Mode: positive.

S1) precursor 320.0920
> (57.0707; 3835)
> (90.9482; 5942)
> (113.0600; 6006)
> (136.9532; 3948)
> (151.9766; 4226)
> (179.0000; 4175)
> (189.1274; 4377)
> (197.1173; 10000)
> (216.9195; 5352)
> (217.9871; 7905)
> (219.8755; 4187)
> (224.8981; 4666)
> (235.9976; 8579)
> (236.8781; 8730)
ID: Likely iron adduct ion: FeC13H23NO3Na+. Eluted at 369 s.

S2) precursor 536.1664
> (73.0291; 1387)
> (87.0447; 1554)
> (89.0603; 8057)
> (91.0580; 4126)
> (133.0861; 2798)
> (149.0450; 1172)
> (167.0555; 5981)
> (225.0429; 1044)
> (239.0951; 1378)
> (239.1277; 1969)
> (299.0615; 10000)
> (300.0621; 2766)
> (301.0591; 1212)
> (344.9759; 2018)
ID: Reads as siloxane background ion. Eluted at 370 s.

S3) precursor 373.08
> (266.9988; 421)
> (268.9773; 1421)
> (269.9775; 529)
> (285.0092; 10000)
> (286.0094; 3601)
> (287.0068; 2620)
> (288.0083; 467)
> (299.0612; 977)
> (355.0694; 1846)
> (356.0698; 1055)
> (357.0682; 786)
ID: Reads as siloxane background ion. Eluted at 370 s.

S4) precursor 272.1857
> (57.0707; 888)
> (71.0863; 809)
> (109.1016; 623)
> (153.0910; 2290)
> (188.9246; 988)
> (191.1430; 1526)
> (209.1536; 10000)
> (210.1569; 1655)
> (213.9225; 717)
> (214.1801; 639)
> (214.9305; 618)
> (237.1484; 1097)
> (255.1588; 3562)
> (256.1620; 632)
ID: Fragments with one fitting formula: 109.1016 C8H13+, 71.0863 C5H11+, 57.0707 C4H9+. No confident formula. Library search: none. Eluted at 371 s.

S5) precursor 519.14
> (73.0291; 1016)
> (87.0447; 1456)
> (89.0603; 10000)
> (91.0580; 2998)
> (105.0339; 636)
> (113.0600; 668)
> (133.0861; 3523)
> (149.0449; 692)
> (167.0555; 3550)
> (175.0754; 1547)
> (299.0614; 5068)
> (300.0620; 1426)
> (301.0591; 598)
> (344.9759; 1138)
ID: Reads as metal adduct ion. Eluted at 372 s.

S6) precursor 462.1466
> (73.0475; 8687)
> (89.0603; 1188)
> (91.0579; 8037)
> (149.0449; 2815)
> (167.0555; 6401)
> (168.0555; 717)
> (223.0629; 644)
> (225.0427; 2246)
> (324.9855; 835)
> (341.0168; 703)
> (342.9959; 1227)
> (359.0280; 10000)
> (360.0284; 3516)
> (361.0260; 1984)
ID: Reads as siloxane background ion. Eluted at 373 s.

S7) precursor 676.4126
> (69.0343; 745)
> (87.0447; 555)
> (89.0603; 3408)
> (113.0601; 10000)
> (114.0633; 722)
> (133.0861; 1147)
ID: Fragments with one fitting formula: 113.0601 C6H9O2+, 89.0603 C4H9O2+, 87.0447 C4H7O2+, 69.0343 C4H5O+. Commonly read as 89.0603 (polyethylene glycol unit), though other structures fit. No confident formula. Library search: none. Eluted at 373 s.

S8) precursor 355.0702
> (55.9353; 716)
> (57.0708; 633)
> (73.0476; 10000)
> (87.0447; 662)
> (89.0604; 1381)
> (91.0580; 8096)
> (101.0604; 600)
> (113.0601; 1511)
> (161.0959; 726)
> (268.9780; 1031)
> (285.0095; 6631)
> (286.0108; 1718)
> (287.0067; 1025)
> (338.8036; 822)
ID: Reads as siloxane background ion. Eluted at 374 s.

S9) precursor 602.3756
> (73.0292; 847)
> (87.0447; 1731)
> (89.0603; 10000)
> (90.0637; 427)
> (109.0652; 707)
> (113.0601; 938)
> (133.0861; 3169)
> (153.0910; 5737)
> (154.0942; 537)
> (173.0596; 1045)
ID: Fragments with one fitting formula: 113.0601 C6H9O2+, 109.0652 C7H9O+, 89.0603 C4H9O2+, 87.0447 C4H7O2+, 73.0292 C3H5O2+. Commonly read as 89.0603 (polyethylene glycol unit), though other structures fit. No confident formula. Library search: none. Eluted at 374 s.

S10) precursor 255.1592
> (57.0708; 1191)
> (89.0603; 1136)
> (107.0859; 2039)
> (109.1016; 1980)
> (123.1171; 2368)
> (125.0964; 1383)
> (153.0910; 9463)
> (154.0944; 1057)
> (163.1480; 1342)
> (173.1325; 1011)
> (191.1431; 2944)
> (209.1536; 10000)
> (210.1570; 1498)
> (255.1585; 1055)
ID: Fragments with one fitting formula: 125.0964 C8H13O+, 123.1171 C9H15+, 109.1016 C8H13+, 107.0859 C8H11+, 89.0603 C4H9O2+. No confident formula. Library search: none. Eluted at 375 s.

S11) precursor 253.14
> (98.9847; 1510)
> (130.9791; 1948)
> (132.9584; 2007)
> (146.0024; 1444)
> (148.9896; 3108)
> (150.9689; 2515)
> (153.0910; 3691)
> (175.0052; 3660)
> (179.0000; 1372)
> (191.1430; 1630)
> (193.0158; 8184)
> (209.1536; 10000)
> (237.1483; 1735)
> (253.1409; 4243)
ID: No confident formula. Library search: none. Eluted at 375 s.

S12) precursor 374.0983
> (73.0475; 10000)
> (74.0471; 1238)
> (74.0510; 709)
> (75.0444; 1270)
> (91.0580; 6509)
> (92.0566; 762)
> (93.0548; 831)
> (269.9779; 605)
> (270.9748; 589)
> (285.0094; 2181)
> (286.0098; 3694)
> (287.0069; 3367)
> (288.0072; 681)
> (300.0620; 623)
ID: Reads as metal adduct ion. Eluted at 375 s.

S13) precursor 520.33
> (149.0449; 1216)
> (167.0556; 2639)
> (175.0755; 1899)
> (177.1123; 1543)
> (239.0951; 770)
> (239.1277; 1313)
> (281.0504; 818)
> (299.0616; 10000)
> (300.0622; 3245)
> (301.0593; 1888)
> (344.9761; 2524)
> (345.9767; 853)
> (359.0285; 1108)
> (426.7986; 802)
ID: Reads as siloxane background ion. Eluted at 375 s.

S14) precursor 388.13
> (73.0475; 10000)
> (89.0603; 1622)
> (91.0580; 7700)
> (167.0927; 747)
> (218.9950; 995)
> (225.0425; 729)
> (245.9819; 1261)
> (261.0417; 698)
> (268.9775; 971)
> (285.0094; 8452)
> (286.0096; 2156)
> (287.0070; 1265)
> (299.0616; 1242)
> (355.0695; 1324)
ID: Reads as siloxane background ion. Eluted at 376 s.

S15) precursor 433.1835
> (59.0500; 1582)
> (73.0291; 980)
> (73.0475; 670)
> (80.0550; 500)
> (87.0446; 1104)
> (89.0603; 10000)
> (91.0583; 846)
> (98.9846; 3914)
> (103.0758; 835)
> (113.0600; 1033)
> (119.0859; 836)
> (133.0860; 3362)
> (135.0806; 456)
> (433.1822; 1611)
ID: Fragments with one fitting formula: 119.0859 C9H11+, 113.0600 C6H9O2+, 103.0758 C5H11O2+, 89.0603 C4H9O2+, 87.0446 C4H7O2+, 73.0291 C3H5O2+, 59.0500 C3H7O+. Commonly read as 89.0603 (polyethylene glycol unit), though other structures fit. No confident formula. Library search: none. Eluted at 377 s.

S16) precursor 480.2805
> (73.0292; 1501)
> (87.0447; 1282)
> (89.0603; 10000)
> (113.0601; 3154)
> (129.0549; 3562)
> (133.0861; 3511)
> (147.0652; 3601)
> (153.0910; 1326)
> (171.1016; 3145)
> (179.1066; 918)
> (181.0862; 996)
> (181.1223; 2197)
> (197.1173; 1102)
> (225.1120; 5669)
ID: Fragments with one fitting formula: 133.0861 C6H13O3+, 129.0549 C6H9O3+, 113.0601 C6H9O2+, 89.0603 C4H9O2+, 87.0447 C4H7O2+, 73.0292 C3H5O2+. Commonly read as 133.0861 (polyethylene glycol unit), 89.0603 (polyethylene glycol unit), though other structures fit. No confident formula. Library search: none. Eluted at 378 s.

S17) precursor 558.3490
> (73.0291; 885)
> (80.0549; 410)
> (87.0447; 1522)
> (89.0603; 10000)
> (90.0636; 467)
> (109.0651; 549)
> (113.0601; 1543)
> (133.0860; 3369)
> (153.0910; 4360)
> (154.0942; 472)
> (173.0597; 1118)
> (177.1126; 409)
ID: Fragments with one fitting formula: 113.0601 C6H9O2+, 109.0651 C7H9O+, 89.0603 C4H9O2+, 87.0447 C4H7O2+, 73.0291 C3H5O2+. Commonly read as 89.0603 (polyethylene glycol unit), though other structures fit. No confident formula. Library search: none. Eluted at 378 s.

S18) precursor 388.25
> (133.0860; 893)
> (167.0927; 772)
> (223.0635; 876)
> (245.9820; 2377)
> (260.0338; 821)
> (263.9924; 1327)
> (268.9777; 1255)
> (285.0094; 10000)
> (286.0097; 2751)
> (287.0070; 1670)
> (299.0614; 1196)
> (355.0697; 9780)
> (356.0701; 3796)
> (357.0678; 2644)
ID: Reads as siloxane background ion. Eluted at 379 s.

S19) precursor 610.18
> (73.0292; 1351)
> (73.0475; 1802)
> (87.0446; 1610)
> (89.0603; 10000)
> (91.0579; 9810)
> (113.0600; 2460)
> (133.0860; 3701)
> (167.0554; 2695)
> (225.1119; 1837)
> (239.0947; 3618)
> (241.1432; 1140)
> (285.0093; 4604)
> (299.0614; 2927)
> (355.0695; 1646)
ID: Fragments with one fitting formula: 113.0600 C6H9O2+, 89.0603 C4H9O2+, 87.0446 C4H7O2+, 73.0292 C3H5O2+. Commonly read as 89.0603 (polyethylene glycol unit), though other structures fit. No confident formula. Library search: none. Eluted at 380 s.

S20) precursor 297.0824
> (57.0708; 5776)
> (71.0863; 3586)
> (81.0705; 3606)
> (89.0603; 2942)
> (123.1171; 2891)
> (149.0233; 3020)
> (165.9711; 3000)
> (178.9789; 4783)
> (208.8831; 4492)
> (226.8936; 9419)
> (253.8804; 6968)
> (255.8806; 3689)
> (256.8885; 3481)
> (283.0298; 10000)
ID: Fragments with one fitting formula: 89.0603 C4H9O2+, 81.0705 C6H9+, 71.0863 C5H11+. Commonly read as 89.0603 (polyethylene glycol unit), though other structures fit. No confident formula. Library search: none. Eluted at 382 s.

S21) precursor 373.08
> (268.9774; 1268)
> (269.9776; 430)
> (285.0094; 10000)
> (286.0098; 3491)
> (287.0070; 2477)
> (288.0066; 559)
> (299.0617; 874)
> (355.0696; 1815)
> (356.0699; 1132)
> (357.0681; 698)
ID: Reads as siloxane background ion. Eluted at 382 s.

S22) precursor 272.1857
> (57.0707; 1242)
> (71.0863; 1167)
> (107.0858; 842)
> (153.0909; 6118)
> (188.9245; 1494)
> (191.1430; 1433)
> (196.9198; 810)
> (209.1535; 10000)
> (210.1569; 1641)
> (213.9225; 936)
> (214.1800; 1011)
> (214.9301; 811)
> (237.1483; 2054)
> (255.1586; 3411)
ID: Fragments with one fitting formula: 107.0858 C8H11+, 71.0863 C5H11+, 57.0707 C4H9+. No confident formula. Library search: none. Eluted at 383 s.

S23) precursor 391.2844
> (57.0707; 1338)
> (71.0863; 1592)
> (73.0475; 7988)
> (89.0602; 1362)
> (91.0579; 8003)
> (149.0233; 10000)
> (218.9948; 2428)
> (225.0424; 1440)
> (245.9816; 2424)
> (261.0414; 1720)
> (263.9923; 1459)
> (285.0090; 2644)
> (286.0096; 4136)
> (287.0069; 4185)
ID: Fragments with one fitting formula: 89.0602 C4H9O2+, 71.0863 C5H11+, 57.0707 C4H9+. No confident formula. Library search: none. Eluted at 384 s.

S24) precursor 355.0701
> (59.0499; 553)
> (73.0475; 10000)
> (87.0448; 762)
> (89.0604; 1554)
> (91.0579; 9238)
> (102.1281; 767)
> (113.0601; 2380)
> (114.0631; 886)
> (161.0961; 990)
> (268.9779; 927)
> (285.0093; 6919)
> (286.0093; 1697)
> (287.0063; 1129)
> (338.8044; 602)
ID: Reads as siloxane background ion. Eluted at 384 s.

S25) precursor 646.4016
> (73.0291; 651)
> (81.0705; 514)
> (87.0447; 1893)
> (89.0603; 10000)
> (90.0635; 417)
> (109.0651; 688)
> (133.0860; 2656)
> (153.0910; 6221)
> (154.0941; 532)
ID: Fragments with one fitting formula: 109.0651 C7H9O+, 89.0603 C4H9O2+, 87.0447 C4H7O2+, 81.0705 C6H9+, 73.0291 C3H5O2+. Commonly read as 89.0603 (polyethylene glycol unit), though other structures fit. No confident formula. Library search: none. Eluted at 384 s.

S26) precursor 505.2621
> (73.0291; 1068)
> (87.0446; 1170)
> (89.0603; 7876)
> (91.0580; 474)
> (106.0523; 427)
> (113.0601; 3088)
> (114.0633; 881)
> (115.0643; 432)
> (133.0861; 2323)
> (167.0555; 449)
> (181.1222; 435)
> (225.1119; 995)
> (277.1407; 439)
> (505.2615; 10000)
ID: Fragments with one fitting formula: 113.0601 C6H9O2+, 89.0603 C4H9O2+, 87.0446 C4H7O2+, 73.0291 C3H5O2+. Commonly read as 89.0603 (polyethylene glycol unit), though other structures fit. No confident formula. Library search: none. Eluted at 385 s.

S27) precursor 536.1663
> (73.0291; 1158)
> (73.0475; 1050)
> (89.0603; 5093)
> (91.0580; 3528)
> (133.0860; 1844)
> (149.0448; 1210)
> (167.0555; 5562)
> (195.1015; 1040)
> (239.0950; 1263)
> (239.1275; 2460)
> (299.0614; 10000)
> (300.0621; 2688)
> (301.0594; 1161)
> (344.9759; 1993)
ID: Fragments with one fitting formula: 89.0603 C4H9O2+, 73.0291 C3H5O2+. Commonly read as 89.0603 (polyethylene glycol unit), though other structures fit. No confident formula. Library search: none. Eluted at 386 s.

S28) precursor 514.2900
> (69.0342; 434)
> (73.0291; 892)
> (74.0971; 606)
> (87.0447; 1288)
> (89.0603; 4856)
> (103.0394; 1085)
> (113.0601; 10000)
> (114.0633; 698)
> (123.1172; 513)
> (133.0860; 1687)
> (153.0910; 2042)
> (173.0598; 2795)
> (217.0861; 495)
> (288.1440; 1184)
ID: Fragments with one fitting formula: 123.1172 C9H15+, 113.0601 C6H9O2+, 103.0394 C4H7O3+, 89.0603 C4H9O2+, 87.0447 C4H7O2+, 74.0971 C4H12N+, 73.0291 C3H5O2+. Commonly read as 89.0603 (polyethylene glycol unit), though other structures fit. No confident formula. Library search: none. Eluted at 386 s.

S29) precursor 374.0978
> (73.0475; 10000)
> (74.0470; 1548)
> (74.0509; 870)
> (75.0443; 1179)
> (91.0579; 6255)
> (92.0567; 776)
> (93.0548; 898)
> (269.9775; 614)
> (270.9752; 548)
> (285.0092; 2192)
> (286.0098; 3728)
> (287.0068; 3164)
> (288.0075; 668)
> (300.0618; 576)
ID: Reads as metal adduct ion. Eluted at 387 s.

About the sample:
Organism: Theonella swinhoei
Instrument: Q Exactive
Preparation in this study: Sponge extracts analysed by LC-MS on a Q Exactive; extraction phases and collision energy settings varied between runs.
Project: Theonella swinhoei (white chemotype)
